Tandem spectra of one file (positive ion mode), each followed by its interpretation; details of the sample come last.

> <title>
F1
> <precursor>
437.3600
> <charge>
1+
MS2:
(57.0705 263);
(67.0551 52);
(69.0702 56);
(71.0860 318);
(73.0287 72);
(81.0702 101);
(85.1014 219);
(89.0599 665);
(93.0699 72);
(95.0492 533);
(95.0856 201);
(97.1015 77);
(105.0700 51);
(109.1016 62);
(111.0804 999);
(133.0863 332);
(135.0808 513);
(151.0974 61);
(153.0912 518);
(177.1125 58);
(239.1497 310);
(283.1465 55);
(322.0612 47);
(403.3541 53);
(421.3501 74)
Ion formula probably C27H49O4+. Confidence 0.81. tR 5.6 min.
Peak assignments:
- m/z 57.0705 C4H9+
- m/z 67.0551 C5H7+
- m/z 69.0702 C5H9+
- m/z 71.0860 C5H11+
- m/z 73.0287 C3H5O2+
- m/z 81.0702 C6H9+
- m/z 85.1014 C6H13+
- m/z 93.0699 C7H9+
- m/z 95.0492 C6H7O+
- m/z 95.0856 C7H11+
- m/z 97.1015 C7H13+
- m/z 105.0700 C8H9+
- m/z 109.1016 C8H13+
- m/z 111.0804 C7H11O+
- m/z 151.0974 C6H15O4+
- m/z 153.0912 C9H13O2+

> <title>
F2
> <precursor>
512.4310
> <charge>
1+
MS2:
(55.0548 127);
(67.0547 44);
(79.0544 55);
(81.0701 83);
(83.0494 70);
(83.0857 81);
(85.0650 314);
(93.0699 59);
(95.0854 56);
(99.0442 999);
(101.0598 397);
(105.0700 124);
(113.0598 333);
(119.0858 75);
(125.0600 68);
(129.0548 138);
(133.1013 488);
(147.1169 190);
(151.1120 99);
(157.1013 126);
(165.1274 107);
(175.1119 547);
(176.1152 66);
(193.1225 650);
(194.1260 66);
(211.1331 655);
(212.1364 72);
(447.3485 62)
Ion C30H58NO5+, likely [M+NH4]+ of C30H54O5; structure open. Confidence 0.77. tR 5.8 min.
Peak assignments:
- m/z 55.0548 C4H7+
- m/z 67.0547 C5H7+
- m/z 79.0544 C6H7+
- m/z 81.0701 C6H9+
- m/z 83.0494 C5H7O+
- m/z 83.0857 C6H11+
- m/z 85.0650 C5H9O+
- m/z 93.0699 C7H9+
- m/z 95.0854 C7H11+
- m/z 99.0442 C5H7O2+
- m/z 101.0598 C5H9O2+
- m/z 105.0700 C8H9+
- m/z 113.0598 C6H9O2+
- m/z 119.0858 C9H11+
- m/z 125.0600 C7H9O2+
- m/z 129.0548 C6H9O3+
- m/z 133.1013 C10H13+
- m/z 147.1169 C11H15+
- m/z 151.1120 C10H15O+
- m/z 157.1013 C12H13+
- m/z 165.1274 C11H17O+
- m/z 175.1119 C12H15O+
- m/z 193.1225 C12H17O2+
- m/z 211.1331 C12H19O3+

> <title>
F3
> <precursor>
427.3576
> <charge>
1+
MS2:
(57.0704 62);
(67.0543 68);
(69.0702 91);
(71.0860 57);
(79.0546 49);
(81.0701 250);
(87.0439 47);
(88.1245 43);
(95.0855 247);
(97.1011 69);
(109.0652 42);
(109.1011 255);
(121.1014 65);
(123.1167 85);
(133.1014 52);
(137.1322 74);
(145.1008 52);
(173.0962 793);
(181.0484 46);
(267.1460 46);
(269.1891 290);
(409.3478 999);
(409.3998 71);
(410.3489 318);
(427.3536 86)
Ion C29H47O2+, likely [M+H]+ of C29H46O2; structure open. Likely class: Steroids and steroid derivatives. Confidence 0.85. tR 5.8 min.
Peak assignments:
- m/z 57.0704 C4H9+
- m/z 67.0543 C5H7+
- m/z 69.0702 C5H9+
- m/z 71.0860 C5H11+
- m/z 79.0546 C6H7+
- m/z 81.0701 C6H9+
- m/z 87.0439 C4H7O2+
- m/z 95.0855 C7H11+
- m/z 97.1011 C7H13+
- m/z 109.0652 C7H9O+
- m/z 109.1011 C8H13+
- m/z 123.1167 C9H15+
- m/z 133.1014 C10H13+
- m/z 137.1322 C10H17+
- m/z 145.1008 C11H13+
- m/z 173.0962 C12H13O+
- m/z 269.1891 C19H25O+
- m/z 409.3478 C29H45O+ (H2O lost)
- m/z 427.3536 C29H47O2+ (precursor)

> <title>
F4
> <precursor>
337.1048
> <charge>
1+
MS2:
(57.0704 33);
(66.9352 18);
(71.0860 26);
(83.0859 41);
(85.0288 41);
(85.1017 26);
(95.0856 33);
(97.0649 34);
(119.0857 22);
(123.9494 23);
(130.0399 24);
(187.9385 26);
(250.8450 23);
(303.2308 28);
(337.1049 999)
Ion formula probably C18H18NaO5+. This scan alone may not settle the call. Confidence 0.73. tR 5.7 min.
Peak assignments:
- m/z 57.0704 C4H9+
- m/z 71.0860 C5H11+
- m/z 83.0859 C6H11+
- m/z 85.0288 C4H5O2+
- m/z 85.1017 C6H13+
- m/z 95.0856 C7H11+
- m/z 97.0649 C6H9O+
- m/z 119.0857 C9H11+
- m/z 130.0399 C7H7NaO+•
- m/z 337.1049 C18H18NaO5+ (precursor)

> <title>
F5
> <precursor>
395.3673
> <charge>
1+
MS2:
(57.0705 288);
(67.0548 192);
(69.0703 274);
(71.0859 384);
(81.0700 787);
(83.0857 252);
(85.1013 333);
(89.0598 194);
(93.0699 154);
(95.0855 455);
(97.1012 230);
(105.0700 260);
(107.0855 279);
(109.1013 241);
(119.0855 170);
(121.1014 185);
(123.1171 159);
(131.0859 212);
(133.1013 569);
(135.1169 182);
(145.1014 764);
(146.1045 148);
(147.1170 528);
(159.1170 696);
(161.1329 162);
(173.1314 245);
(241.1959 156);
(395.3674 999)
Ion C29H47+, likely [M+H-2H2O]+ of C29H50O2; structure open. Confidence 0.86. tR 5.7 min.
Peak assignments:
- m/z 57.0705 C4H9+
- m/z 67.0548 C5H7+
- m/z 69.0703 C5H9+
- m/z 71.0859 C5H11+
- m/z 81.0700 C6H9+
- m/z 83.0857 C6H11+
- m/z 85.1013 C6H13+
- m/z 93.0699 C7H9+
- m/z 95.0855 C7H11+
- m/z 97.1012 C7H13+
- m/z 105.0700 C8H9+
- m/z 107.0855 C8H11+
- m/z 109.1013 C8H13+
- m/z 119.0855 C9H11+
- m/z 123.1171 C9H15+
- m/z 131.0859 C10H11+
- m/z 133.1013 C10H13+
- m/z 135.1169 C10H15+
- m/z 145.1014 C11H13+
- m/z 147.1170 C11H15+
- m/z 159.1170 C12H15+
- m/z 161.1329 C12H17+
- m/z 173.1314 C13H17+
- m/z 241.1959 C18H25+
- m/z 395.3674 C29H47+ (precursor)

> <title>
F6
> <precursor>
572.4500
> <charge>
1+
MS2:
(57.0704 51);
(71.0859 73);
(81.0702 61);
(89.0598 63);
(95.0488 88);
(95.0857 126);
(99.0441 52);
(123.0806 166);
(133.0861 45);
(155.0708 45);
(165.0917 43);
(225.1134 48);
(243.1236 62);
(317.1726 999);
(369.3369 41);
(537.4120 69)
Ion formula probably C32H62NO7+. This scan alone may not settle the call. Much of the strong signal is not assigned to this ion. tR 5.7 min.

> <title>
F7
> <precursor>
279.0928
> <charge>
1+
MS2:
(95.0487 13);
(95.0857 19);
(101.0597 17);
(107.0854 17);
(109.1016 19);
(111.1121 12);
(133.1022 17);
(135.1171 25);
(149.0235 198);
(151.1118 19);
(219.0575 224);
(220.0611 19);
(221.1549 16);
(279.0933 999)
Ion formula probably C18H16OP+. tR 5.8 min.

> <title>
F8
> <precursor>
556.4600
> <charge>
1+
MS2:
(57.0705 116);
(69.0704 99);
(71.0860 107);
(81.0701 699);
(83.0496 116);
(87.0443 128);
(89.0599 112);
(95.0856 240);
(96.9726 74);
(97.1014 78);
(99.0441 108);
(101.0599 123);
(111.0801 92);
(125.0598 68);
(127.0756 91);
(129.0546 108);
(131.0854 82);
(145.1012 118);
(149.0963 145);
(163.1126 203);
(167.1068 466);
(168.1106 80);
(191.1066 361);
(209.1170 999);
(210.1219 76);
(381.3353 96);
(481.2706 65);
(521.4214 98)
Ion C32H62NO6+, likely [M+NH4]+ of C32H58O6; structure open. Confidence 0.81. tR 5.8 min.
Peak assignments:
- m/z 57.0705 C4H9+
- m/z 69.0704 C5H9+
- m/z 71.0860 C5H11+
- m/z 81.0701 C6H9+
- m/z 83.0496 C5H7O+
- m/z 87.0443 C4H7O2+
- m/z 95.0856 C7H11+
- m/z 97.1014 C7H13+
- m/z 99.0441 C5H7O2+
- m/z 101.0599 C5H9O2+
- m/z 111.0801 C7H11O+
- m/z 125.0598 C7H9O2+
- m/z 127.0756 C7H11O2+
- m/z 129.0546 C6H9O3+
- m/z 131.0854 C10H11+
- m/z 145.1012 C11H13+
- m/z 149.0963 C10H13O+
- m/z 163.1126 C11H15O+
- m/z 167.1068 C10H15O2+
- m/z 191.1066 C12H15O2+
- m/z 209.1170 C12H17O3+
- m/z 381.3353 C24H45O3+
- m/z 521.4214 C32H57O5+ (H2O + NH3 lost)

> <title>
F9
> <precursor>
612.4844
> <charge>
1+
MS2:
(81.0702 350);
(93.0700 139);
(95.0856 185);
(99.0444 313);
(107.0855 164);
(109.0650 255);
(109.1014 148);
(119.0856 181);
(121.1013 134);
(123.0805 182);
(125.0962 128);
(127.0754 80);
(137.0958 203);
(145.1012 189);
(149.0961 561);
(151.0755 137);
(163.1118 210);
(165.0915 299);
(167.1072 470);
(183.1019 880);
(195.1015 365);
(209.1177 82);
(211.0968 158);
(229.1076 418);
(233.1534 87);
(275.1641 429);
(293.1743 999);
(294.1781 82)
Ion formula probably C35H66NO7+. Confidence 0.58. tR 5.8 min.
Peak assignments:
- m/z 81.0702 C6H9+
- m/z 93.0700 C7H9+
- m/z 95.0856 C7H11+
- m/z 99.0444 C5H7O2+
- m/z 107.0855 C8H11+
- m/z 109.0650 C7H9O+
- m/z 109.1014 C8H13+
- m/z 119.0856 C9H11+
- m/z 127.0754 C7H11O2+
- m/z 137.0958 C9H13O+
- m/z 145.1012 C11H13+
- m/z 149.0961 C10H13O+
- m/z 151.0755 C9H11O2+
- m/z 163.1118 C11H15O+
- m/z 165.0915 C10H13O2+
- m/z 167.1072 C10H15O2+
- m/z 183.1019 C10H15O3+
- m/z 195.1015 C11H15O3+
- m/z 209.1177 C12H17O3+
- m/z 211.0968 C11H15O4+
- m/z 229.1076 C11H17O5+
- m/z 233.1534 C15H21O2+
- m/z 275.1641 C17H23O3+
- m/z 293.1743 C17H25O4+

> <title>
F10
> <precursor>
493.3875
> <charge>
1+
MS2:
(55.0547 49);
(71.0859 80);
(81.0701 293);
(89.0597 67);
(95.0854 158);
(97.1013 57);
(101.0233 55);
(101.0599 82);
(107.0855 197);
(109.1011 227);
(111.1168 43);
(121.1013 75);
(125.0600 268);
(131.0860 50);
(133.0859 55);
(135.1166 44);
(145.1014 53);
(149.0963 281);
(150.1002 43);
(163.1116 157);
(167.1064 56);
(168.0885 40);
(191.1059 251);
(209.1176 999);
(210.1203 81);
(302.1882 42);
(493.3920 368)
Ion formula probably C30H53O5+. Another ion of the same compound would help confirm this. Confidence 0.62. tR 5.7 min.
Peak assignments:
- m/z 55.0547 C4H7+
- m/z 71.0859 C5H11+
- m/z 81.0701 C6H9+
- m/z 95.0854 C7H11+
- m/z 97.1013 C7H13+
- m/z 101.0233 C4H5O3+
- m/z 101.0599 C5H9O2+
- m/z 107.0855 C8H11+
- m/z 109.1011 C8H13+
- m/z 111.1168 C8H15+
- m/z 125.0600 C7H9O2+
- m/z 131.0860 C10H11+
- m/z 135.1166 C10H15+
- m/z 145.1014 C11H13+
- m/z 149.0963 C10H13O+
- m/z 163.1116 C11H15O+
- m/z 167.1064 C10H15O2+
- m/z 191.1059 C12H15O2+
- m/z 209.1176 C12H17O3+
- m/z 493.3920 C30H53O5+ (precursor)

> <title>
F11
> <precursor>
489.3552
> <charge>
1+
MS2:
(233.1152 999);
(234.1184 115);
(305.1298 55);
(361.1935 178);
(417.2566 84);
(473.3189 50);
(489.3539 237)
Ion C28H50NaO5+, likely [M+Na]+ of C28H50O5; structure open. Confidence 0.90. tR 5.6 min.
Peak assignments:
- m/z 233.1152 C12H18NaO3+
- m/z 489.3539 C28H50NaO5+ (precursor)

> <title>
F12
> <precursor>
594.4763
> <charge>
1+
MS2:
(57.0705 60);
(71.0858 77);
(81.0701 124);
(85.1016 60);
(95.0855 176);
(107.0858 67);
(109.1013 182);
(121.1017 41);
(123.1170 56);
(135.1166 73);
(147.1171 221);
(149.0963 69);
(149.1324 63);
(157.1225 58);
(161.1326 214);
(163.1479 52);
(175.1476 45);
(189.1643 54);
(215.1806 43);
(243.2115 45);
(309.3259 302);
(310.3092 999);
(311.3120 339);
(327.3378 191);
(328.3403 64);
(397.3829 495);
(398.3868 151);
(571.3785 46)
Ion formula probably C35H64NO6+. This scan alone may not settle the call. Confidence 0.77. tR 5.7 min.
Peak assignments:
- m/z 57.0705 C4H9+
- m/z 71.0858 C5H11+
- m/z 81.0701 C6H9+
- m/z 85.1016 C6H13+
- m/z 95.0855 C7H11+
- m/z 107.0858 C8H11+
- m/z 109.1013 C8H13+
- m/z 123.1170 C9H15+
- m/z 135.1166 C10H15+
- m/z 147.1171 C11H15+
- m/z 149.0963 C10H13O+
- m/z 149.1324 C11H17+
- m/z 157.1225 C9H17O2+
- m/z 161.1326 C12H17+
- m/z 163.1479 C12H19+
- m/z 175.1476 C13H19+
- m/z 189.1643 C14H21+
- m/z 215.1806 C16H23+
- m/z 243.2115 C18H27+
- m/z 310.3092 C20H40NO+
- m/z 397.3829 C29H49+

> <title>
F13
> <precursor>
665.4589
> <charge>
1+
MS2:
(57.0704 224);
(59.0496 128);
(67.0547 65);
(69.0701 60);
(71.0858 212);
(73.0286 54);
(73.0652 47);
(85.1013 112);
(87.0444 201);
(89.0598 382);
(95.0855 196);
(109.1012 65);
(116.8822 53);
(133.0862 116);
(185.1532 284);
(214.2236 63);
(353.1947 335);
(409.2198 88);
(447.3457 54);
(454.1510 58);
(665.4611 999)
Ion formula probably C36H66NaO9+. tR 5.5 min.
Peak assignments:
- m/z 57.0704 C4H9+
- m/z 59.0496 C3H7O+
- m/z 67.0547 C5H7+
- m/z 69.0701 C5H9+
- m/z 71.0858 C5H11+
- m/z 73.0286 C3H5O2+
- m/z 73.0652 C4H9O+
- m/z 85.1013 C6H13+
- m/z 87.0444 C4H7O2+
- m/z 95.0855 C7H11+
- m/z 109.1012 C8H13+
- m/z 185.1532 C11H21O2+
- m/z 409.2198 C20H34NaO7+
- m/z 665.4611 C36H66NaO9+ (precursor)

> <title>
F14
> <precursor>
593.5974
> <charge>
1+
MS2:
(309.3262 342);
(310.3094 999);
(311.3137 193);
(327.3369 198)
Likely CCCCCCCCCCCCCCCCCC(=O)NCCNC(=O)CCCCCCCCCCCCCCCCC or a close isomer (C38H76N2O2, [M+H]+). Likely class: Fatty Acyls. Confidence 0.75. tR 5.7 min.
Peak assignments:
- m/z 309.3262 C20H41N2+
- m/z 310.3094 C20H40NO+
- m/z 327.3369 C20H43N2O+
Candidates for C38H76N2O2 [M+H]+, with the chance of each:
- CCCCCCCCCCCCCCCCCC(=O)NCCNC(=O)CCCCCCCCCCCCCCCCC 75%
- none of these 25%

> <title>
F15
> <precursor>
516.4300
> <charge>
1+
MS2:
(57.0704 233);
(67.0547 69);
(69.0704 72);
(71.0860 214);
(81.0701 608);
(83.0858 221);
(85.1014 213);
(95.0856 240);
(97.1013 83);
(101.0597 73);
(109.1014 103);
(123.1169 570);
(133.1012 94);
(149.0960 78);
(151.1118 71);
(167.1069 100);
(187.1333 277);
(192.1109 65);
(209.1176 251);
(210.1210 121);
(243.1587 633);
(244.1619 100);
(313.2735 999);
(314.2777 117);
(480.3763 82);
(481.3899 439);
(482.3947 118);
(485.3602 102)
Ion formula probably C29H58NO6+. tR 5.5 min.
Peak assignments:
- m/z 57.0704 C4H9+
- m/z 67.0547 C5H7+
- m/z 69.0704 C5H9+
- m/z 71.0860 C5H11+
- m/z 81.0701 C6H9+
- m/z 83.0858 C6H11+
- m/z 85.1014 C6H13+
- m/z 95.0856 C7H11+
- m/z 97.1013 C7H13+
- m/z 101.0597 C5H9O2+
- m/z 109.1014 C8H13+
- m/z 123.1169 C9H15+
- m/z 133.1012 C10H13+
- m/z 149.0960 C10H13O+
- m/z 151.1118 C10H15O+
- m/z 167.1069 C10H15O2+
- m/z 187.1333 C10H19O3+
- m/z 209.1176 C12H17O3+
- m/z 243.1587 C13H23O4+
- m/z 313.2735 C19H37O3+
- m/z 481.3899 C29H53O5+ (H2O + NH3 lost)

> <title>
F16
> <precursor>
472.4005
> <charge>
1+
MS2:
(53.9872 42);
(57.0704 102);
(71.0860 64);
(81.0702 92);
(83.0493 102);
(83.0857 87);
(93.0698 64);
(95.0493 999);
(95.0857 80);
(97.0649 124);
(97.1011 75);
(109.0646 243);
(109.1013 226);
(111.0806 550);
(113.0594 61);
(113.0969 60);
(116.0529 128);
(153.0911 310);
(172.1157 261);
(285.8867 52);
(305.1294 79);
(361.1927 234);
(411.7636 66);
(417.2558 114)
Ion formula probably C27H54NO5+. Another ion of the same compound would help confirm this. Confidence 0.72. tR 5.6 min.
Peak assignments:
- m/z 57.0704 C4H9+
- m/z 71.0860 C5H11+
- m/z 81.0702 C6H9+
- m/z 83.0493 C5H7O+
- m/z 83.0857 C6H11+
- m/z 93.0698 C7H9+
- m/z 95.0493 C6H7O+
- m/z 95.0857 C7H11+
- m/z 97.0649 C6H9O+
- m/z 97.1011 C7H13+
- m/z 109.0646 C7H9O+
- m/z 109.1013 C8H13+
- m/z 111.0806 C7H11O+
- m/z 113.0594 C6H9O2+
- m/z 113.0969 C7H13O+
- m/z 153.0911 C9H13O2+

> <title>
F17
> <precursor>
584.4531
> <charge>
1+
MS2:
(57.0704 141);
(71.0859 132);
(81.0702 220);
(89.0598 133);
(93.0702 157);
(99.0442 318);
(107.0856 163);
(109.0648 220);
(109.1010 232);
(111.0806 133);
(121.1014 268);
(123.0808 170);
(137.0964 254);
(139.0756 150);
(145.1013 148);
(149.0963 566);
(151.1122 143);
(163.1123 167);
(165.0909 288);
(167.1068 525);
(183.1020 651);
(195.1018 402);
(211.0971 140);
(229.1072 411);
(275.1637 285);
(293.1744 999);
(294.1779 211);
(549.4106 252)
Ion formula probably C33H62NO7+. Confidence 0.58. tR 5.6 min.
Peak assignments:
- m/z 57.0704 C4H9+
- m/z 71.0859 C5H11+
- m/z 81.0702 C6H9+
- m/z 93.0702 C7H9+
- m/z 99.0442 C5H7O2+
- m/z 107.0856 C8H11+
- m/z 109.0648 C7H9O+
- m/z 109.1010 C8H13+
- m/z 111.0806 C7H11O+
- m/z 137.0964 C9H13O+
- m/z 139.0756 C8H11O2+
- m/z 145.1013 C11H13+
- m/z 149.0963 C10H13O+
- m/z 151.1122 C10H15O+
- m/z 163.1123 C11H15O+
- m/z 165.0909 C10H13O2+
- m/z 167.1068 C10H15O2+
- m/z 183.1020 C10H15O3+
- m/z 195.1018 C11H15O3+
- m/z 211.0971 C11H15O4+
- m/z 229.1072 C11H17O5+
- m/z 275.1637 C17H23O3+
- m/z 293.1744 C17H25O4+

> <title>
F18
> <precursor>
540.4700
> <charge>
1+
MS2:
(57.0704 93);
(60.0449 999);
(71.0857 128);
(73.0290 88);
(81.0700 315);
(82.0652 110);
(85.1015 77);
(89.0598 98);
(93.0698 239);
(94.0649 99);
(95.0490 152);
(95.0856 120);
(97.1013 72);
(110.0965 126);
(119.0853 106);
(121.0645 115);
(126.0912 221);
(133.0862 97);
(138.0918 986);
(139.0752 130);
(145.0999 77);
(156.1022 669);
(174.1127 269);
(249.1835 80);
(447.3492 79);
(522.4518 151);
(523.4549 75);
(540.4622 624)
Low-mass fragments fit 119.0853 C9H11+, 110.0965 C7H12N+, 97.1013 C7H13+, 95.0856 C7H11+, 94.0649 C6H8N+, 93.0698 C7H9+, 89.0598 C4H9O2+, 85.1015 C6H13+, 82.0652 C5H8N+, 81.0700 C6H9+, 73.0290 C3H5O2+, 71.0857 C5H11+, 60.0449 C2H6NO+, 57.0704 C4H9+. Formula: undetermined. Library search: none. tR 5.8 min.

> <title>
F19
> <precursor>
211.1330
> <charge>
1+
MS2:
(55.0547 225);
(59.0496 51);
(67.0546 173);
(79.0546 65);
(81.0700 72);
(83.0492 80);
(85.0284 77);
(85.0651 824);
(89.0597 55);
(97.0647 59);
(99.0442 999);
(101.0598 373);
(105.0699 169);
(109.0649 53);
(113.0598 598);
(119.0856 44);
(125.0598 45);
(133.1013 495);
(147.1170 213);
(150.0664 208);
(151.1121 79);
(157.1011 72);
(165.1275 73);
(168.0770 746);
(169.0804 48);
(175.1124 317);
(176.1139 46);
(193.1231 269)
Ion C12H19O3+, likely [M+H]+ of C12H18O3; structure open. Confidence 0.75. tR 5.8 min.
Peak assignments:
- m/z 55.0547 C4H7+
- m/z 59.0496 C3H7O+
- m/z 67.0546 C5H7+
- m/z 79.0546 C6H7+
- m/z 81.0700 C6H9+
- m/z 83.0492 C5H7O+
- m/z 85.0284 C4H5O2+
- m/z 85.0651 C5H9O+
- m/z 97.0647 C6H9O+
- m/z 99.0442 C5H7O2+
- m/z 101.0598 C5H9O2+
- m/z 105.0699 C8H9+
- m/z 109.0649 C7H9O+
- m/z 113.0598 C6H9O2+ (C6H10O lost)
- m/z 119.0856 C9H11+ (C3H8O3 lost)
- m/z 125.0598 C7H9O2+ (C5H10O lost)
- m/z 133.1013 C10H13+ (C2H6O3 lost)
- m/z 147.1170 C11H15+ (CH2O2 + H2O lost)
- m/z 151.1121 C10H15O+ (C2H4O2 lost)
- m/z 157.1011 C12H13+ (3 H2O lost)
- m/z 165.1275 C11H17O+ (CH2O2 lost)
- m/z 175.1124 C12H15O+ (2 H2O lost)
- m/z 193.1231 C12H17O2+ (H2O lost)

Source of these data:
Species: Homo sapiens
Acquired on: Q Exactive
Study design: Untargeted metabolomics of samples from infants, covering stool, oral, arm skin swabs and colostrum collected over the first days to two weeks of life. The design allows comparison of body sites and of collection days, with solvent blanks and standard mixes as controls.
Extract: ethanol-water (9:1)
Time: day 3
Method: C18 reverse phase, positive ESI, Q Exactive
Material: arm skin swab
